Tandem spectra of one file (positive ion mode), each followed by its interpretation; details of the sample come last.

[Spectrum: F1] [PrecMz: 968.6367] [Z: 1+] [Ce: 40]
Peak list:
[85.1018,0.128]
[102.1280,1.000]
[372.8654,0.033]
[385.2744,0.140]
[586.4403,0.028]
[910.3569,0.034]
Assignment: Small ions: 102.1280 C6H16N+, 85.1018 C6H13+. Eluted at 213 s.

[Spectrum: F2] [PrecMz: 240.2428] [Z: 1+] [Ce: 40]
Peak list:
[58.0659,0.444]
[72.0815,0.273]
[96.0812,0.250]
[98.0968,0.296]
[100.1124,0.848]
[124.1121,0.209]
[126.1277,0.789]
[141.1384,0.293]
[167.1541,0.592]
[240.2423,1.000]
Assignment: Formula candidates: C14H30N3+ (89% of fragment height). The first would be C14H29N3 as [M+H]+. Assuming C14H30N3+: fragment formulas: 167.1541 C10H19N2+, 141.1384 C8H17N2+, 126.1277 C8H16N+, 124.1121 C8H14N+, 100.1124 C6H14N+, 98.0968 C6H12N+, 96.0812 C6H10N+, 72.0815 C4H10N+, 58.0659 C3H8N+. Eluted at 292 s.

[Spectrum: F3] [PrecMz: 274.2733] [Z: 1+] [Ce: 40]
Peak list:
[57.0705,0.057] (C4H9+)
[70.0658,0.103] (C4H8N+)
[88.0760,0.152] (C4H10NO+)
[100.1128,0.042] (C6H14N+)
[106.0864,0.046] (C4H12NO2+)
[274.2733,1.000] (C16H36NO2+ precursor)
Assignment: Ion formula C16H36NO2+; adduct and structure open. Eluted at 346 s.
Candidates, with the chance of each: 30% Palmitic acid, CCCCCCCCCCCCCCCC(=O)O as [M+NH4]+; 30% Lauryldiethanolamine, CCCCCCCCCCCCN(CCO)CCO as [M+H]+; 3% Methyl pentadecanoate, CCCCCCCCCCCCCCC(=O)OC as [M+NH4]+; 37% other

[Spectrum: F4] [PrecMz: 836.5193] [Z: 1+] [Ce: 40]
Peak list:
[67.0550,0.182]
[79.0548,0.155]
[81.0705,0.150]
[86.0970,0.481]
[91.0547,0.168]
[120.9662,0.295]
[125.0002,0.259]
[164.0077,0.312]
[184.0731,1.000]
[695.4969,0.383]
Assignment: Small ions: 91.0547 C7H7+, 86.0970 C5H12N+, 81.0705 C6H9+, 79.0548 C6H7+, 67.0550 C5H7+. Commonly read as 91.0547 (benzyl or tropylium), though other structures fit. Eluted at 365 s.

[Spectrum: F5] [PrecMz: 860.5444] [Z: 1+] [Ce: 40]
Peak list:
[67.0551,0.355] (C5H7+)
[79.0549,0.294] (C6H7+)
[81.0704,0.331] (C6H9+)
[91.0548,0.455] (C7H7+)
[93.0701,0.376] (C7H9+)
[95.0862,0.151] (C7H11+)
[105.0703,0.210] (C8H9+)
[119.0854,0.203] (C9H11+)
[361.2733,0.761] (C23H37O3+)
[385.2731,1.000]
Assignment: Ion C48H79NO10P+, likely [M+H]+ of C48H78NO10P; structure open. Eluted at 222 s.

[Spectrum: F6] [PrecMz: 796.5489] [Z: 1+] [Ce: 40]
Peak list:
[60.0816,0.058] (C3H10N+)
[71.0736,0.042]
[86.0969,0.306] (C5H12N+)
[98.9845,0.051] (H4O4P+)
[104.1076,0.024]
[124.9999,0.189] (C2H6O4P+)
[184.0730,1.000] (C5H15NO4P+)
[796.5382,0.029]
Assignment: Ion C44H79NO9P+, likely [M+H]+ of C44H78NO9P; structure open. Class: Glycerophospholipids. Eluted at 281 s.

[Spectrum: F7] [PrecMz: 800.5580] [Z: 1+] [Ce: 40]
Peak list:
[60.0816,0.068] (C3H10N+)
[71.0736,0.039]
[86.0969,0.303] (C5H12N+)
[98.9844,0.049] (H4O4P+)
[124.9999,0.220] (C2H6O4P+)
[184.0730,1.000] (C5H15NO4P+)
Assignment: Ion formula probably C47H79NO7P+. This ion alone may not settle the call. Eluted at 316 s.

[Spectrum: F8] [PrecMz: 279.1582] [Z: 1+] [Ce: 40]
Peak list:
[57.0706,0.179] (C4H9+)
[101.9483,0.041]
[109.1007,0.050] (C8H13+)
[149.0232,1.000] (C8H5O3+)
[219.0558,0.060]
Assignment: [M+H]+ of C16H22O4; a weak lead is Diisobutyl phthalate, CC(C)COC(=O)c1ccccc1C(=O)OCC(C)C or something close to it. Eluted at 342 s.
Candidates for C16H22O4 [M+H]+, with the chance of each: 30% Dibutyl phthalate, CCCCOC(=O)c1ccccc1C(=O)OCCCC; 13% Diisobutyl phthalate, CC(C)COC(=O)c1ccccc1C(=O)OCC(C)C; 6% MEHP, CCCCC(CC)COC(=O)c1ccccc1C(=O)O; 4% Octyl hydrogen phthalate, CCCCCCCCOC(=O)c1ccccc1C(=O)O; 47% other

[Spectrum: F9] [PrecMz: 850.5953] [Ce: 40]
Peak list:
[60.0816,0.055] (C3H10N+)
[71.0738,0.038]
[86.0970,0.317] (C5H12N+)
[98.9846,0.034]
[104.1074,0.022]
[124.9998,0.203] (C2H6O4P+)
[184.0730,1.000] (C5H15NO4P+)
[832.5818,0.040]
Assignment: A weak lead: PC 40:6;O, C48H84NO9P, [M+H]+. Eluted at 263 s.

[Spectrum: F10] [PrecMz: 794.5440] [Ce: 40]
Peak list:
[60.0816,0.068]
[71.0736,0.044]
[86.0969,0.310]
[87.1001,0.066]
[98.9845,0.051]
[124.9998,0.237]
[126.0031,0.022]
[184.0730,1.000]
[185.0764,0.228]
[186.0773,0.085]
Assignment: Small ions: 86.0969 C5H12N+, 60.0816 C3H10N+. The spectrum may be mixed. Eluted at 337 s.

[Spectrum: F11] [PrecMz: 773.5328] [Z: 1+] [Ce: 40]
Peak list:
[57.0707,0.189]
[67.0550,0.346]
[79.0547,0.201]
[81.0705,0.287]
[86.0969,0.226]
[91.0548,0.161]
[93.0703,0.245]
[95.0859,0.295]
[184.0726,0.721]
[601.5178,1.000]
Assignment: Probably PE O-40:9, C45H74NO7P, as [M+H]+. The selected precursor is its M+1 isotope peak. Eluted at 372 s.

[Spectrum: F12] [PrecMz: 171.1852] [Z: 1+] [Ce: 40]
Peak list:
[55.0551,0.055] (C4H7+)
[72.0451,0.082]
[72.0815,0.077] (C4H10N+)
[89.0714,0.059]
[100.1124,1.000] (C6H14N+)
[128.1434,0.049] (C8H18N+)
[171.1853,0.042] (C10H23N2+ precursor)
Assignment: Ion C10H23N2+, likely [M+H]+ of C10H22N2; structure open. Eluted at 305 s.

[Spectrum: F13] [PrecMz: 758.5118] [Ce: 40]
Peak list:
[60.0816,0.071] (C3H10N+)
[71.0737,0.036]
[86.0970,0.293] (C5H12N+)
[87.1003,0.058]
[98.9845,0.041] (H4O4P+)
[124.9999,0.226] (C2H6O4P+)
[184.0731,1.000] (C5H15NO4P+)
[185.0766,0.230]
[186.0775,0.095]
[385.2729,0.064]
Assignment: Ion formula probably C44H73NO7P+. The spectrum may be mixed. Eluted at 338 s.

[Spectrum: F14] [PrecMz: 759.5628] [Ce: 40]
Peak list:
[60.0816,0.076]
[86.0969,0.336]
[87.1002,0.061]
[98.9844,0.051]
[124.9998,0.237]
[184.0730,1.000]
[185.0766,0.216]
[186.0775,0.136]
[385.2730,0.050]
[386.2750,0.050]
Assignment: Small ions: 86.0969 C5H12N+, 60.0816 C3H10N+. Formula candidates: C41H80N2O8P+ (90% of fragment height). Eluted at 341 s.

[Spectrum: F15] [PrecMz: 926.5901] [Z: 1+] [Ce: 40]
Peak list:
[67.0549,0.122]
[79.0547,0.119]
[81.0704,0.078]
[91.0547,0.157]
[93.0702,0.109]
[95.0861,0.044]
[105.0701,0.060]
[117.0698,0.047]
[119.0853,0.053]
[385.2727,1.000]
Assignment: Small ions: 119.0853 C9H11+, 105.0701 C8H9+, 93.0702 C7H9+, 91.0547 C7H7+, 81.0704 C6H9+, 79.0547 C6H7+, 67.0549 C5H7+. Commonly read as 91.0547 (benzyl or tropylium), though other structures fit. Eluted at 213 s.

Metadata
Organism: Mus musculus
Mass spectrometer: Thermo Q Exactive Plus Orbitrap
Study design: Cardiac lipidome changes were profiled in mice after transverse aortic constriction (TAC) or sham surgery at 3 days, 2 weeks and 8 weeks. Hepatocyte-specific and cardiomyocyte-specific Fgf21 knockout mice at 8 weeks post-TAC were compared with floxed controls to separate endocrine from autocrine FGF21 effects.
Time: 3 days post-surgery
Method: positive ion mode, reversed phase C18
Genotype: Fgf21 floxed control (wild type)
Treatment: sham surgery (control)
Material: heart
Dataset: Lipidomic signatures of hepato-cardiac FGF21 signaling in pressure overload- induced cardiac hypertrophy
